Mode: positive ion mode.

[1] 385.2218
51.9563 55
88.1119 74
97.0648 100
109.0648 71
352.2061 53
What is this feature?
Ion formula probably C20H33O7+. This ion alone may not settle the call. Some main peaks are unassigned, so the spectrum may be mixed. The spectrum may be mixed. RT = 28.0 min Energy setting: 30.

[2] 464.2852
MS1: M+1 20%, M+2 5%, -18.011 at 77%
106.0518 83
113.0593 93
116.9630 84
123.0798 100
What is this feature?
C22H42NO9+; most likely C22H38O9 as [M+NH4]+. No structure assigned. A better scan would help confirm this. RT = 28.0 min Energy setting: 30.
Assigned peaks: 113.0593: C6H9O2+ | 123.0798: C8H11O+

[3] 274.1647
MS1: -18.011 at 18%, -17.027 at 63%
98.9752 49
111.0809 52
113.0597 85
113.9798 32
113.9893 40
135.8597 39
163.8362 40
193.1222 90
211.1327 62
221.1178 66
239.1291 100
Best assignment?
C13H24NO5+; most likely C13H20O5 as [M+NH4]+. No structure assigned. RT = 28.0 min Energy setting: 30.
Assigned peaks: 111.0809: C7H11O+ | 113.0597: C6H9O2+ | 193.1222: C12H17O2+ (CH7NO3 lost) | 211.1327: C12H19O3+ (CH5NO2 lost) | 221.1178: C13H17O3+ (2 H2O + NH3 lost)

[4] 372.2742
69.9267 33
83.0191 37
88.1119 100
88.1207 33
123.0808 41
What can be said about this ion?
Ion formula probably C20H38NO5+. The spectrum may be mixed. RT = 28.0 min Energy setting: 30.
Assigned peaks: 88.1119: C5H14N+ | 123.0808: C8H11O+

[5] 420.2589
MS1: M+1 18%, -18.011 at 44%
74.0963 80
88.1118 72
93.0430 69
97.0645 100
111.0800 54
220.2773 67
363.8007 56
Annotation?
Ion formula probably C20H38NO8+. A better scan would help confirm this. RT = 28.0 min Energy setting: 30.
Assigned peaks: 74.0963: C4H12N+ | 88.1118: C5H14N+ | 97.0645: C6H9O+ | 111.0800: C7H11O+

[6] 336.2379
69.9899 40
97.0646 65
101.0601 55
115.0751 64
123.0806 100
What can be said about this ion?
Ion formula probably C16H34NO6+. The spectrum may be mixed. RT = 28.0 min Energy setting: 30.
Assigned peaks: 97.0646: C6H9O+ | 101.0601: C5H9O2+ | 115.0751: C6H11O2+ | 123.0806: C8H11O+

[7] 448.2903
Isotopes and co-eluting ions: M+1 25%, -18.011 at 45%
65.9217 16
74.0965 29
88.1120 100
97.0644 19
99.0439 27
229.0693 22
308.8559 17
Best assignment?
The ion is C22H42NO8+. A better scan would help confirm this. RT = 28.0 min Energy setting: 30.
Assigned peaks: 97.0644: C6H9O+ | 99.0439: C5H7O2+ | 229.0693: C10H13O6+

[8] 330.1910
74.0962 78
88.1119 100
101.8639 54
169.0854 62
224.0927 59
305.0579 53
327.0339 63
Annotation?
The ion is C16H28NO6+. A better scan would help confirm this. The spectrum may be mixed. RT = 28.0 min Energy setting: 30.
Assigned peaks: 169.0854: C9H13O3+

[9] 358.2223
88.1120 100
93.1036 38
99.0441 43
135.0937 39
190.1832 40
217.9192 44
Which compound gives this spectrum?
Ion formula probably C18H32NO6+. A better scan would help confirm this. Some main peaks are unassigned, so the spectrum may be mixed. The spectrum may be mixed. RT = 28.0 min Energy setting: 30.

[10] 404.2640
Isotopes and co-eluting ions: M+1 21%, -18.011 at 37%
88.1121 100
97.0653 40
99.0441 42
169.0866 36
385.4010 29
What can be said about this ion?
Ion formula probably C20H38NO7+. RT = 28.0 min Energy setting: 30.
Assigned peaks: 88.1121: C5H14N+ | 97.0653: C6H9O+ | 99.0441: C5H7O2+ | 169.0866: C9H13O3+

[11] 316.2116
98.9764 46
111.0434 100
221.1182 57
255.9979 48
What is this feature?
Ion formula probably C16H30NO5+. The spectrum may be mixed. RT = 28.0 min Energy setting: 30.

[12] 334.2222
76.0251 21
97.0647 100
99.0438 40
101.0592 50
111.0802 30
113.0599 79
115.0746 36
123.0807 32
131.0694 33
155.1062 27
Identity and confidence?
C16H32NO6+; most likely C16H28O6 as [M+NH4]+. No structure assigned. The spectrum may be mixed. RT = 28.0 min Energy setting: 30.
Assigned peaks: 97.0647: C6H9O+ | 99.0438: C5H7O2+ | 101.0592: C5H9O2+ | 111.0802: C7H11O+ | 113.0599: C6H9O2+ | 115.0746: C6H11O2+ | 123.0807: C8H11O+ | 131.0694: C6H11O3+ | 155.1062: C9H15O2+

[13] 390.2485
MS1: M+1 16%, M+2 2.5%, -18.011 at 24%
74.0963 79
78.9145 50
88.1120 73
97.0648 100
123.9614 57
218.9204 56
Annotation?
Ion formula probably C19H36NO7+. A better scan would help confirm this. RT = 28.0 min Energy setting: 30.
Assigned peaks: 74.0963: C4H12N+ | 88.1120: C5H14N+ | 97.0648: C6H9O+

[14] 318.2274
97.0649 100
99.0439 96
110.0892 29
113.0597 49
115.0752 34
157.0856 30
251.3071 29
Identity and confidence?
Ion formula probably C16H32NO5+. The spectrum may be mixed. RT = 28.0 min Energy setting: 30.
Assigned peaks: 97.0649: C6H9O+ | 99.0439: C5H7O2+ | 113.0597: C6H9O2+ | 115.0752: C6H11O2+ | 157.0856: C8H13O3+

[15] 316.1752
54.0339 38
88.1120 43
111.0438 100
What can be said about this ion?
Ion formula probably C15H26NO6+. The spectrum may be mixed. RT = 28.0 min Energy setting: 30.
Assigned peaks: 54.0339: C3H4N+ | 88.1120: C5H14N+ | 111.0438: C6H7O2+

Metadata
Mass spectrometer: Thermo Orbitrap ID-X Tribrid
This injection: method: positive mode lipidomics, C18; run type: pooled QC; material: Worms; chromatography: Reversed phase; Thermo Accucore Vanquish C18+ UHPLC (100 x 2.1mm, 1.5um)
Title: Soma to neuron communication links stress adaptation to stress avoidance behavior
